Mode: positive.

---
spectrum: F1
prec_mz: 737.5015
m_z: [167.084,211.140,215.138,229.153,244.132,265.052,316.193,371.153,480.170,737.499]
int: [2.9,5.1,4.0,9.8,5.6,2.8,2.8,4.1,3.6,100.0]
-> Best ion formula, uncertain: C36H74NaO13+. Another ion of the same compound would help confirm this. Observed at 8.0 min.

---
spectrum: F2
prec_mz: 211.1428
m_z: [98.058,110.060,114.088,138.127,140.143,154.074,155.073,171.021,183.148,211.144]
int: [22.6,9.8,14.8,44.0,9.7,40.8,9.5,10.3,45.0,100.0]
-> Best ion formula, uncertain: C11H19N2O2+. Observed at 0.6 min.

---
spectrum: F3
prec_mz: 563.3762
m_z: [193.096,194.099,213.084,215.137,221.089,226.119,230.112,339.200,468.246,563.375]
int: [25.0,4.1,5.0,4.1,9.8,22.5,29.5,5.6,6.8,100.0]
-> No formula scored well. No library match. Observed at 7.1 min.

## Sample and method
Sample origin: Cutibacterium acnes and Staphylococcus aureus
MS platform: maXis
Study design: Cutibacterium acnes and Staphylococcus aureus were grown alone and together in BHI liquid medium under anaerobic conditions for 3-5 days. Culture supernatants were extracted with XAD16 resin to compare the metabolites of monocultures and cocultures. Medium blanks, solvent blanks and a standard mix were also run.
Setting: anaerobic culture
Method: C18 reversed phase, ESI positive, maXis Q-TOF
Material: culture supernatant XAD16 extract
Medium: BHI liquid medium
Strain: KPA171202 and JE2
Treatment: coculture
Dataset: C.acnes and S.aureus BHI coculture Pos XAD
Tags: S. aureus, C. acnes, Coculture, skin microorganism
